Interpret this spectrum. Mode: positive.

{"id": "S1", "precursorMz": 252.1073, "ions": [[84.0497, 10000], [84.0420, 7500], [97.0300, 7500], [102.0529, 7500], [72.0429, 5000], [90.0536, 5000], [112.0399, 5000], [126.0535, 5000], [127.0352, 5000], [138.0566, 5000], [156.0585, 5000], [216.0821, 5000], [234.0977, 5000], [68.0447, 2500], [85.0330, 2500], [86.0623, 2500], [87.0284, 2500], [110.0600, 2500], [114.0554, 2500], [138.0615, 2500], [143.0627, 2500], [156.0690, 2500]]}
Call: Tentative composition C9H18NO7+. Much of the strong signal is not assigned to this ion. Retention 6.7 min.

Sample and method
Organism or sample type: Homo sapiens
Instrument: ABI Sciex 6600 TripleTOF
Genotype: circLARP2 knockout
Material: Cultured cells
Strain: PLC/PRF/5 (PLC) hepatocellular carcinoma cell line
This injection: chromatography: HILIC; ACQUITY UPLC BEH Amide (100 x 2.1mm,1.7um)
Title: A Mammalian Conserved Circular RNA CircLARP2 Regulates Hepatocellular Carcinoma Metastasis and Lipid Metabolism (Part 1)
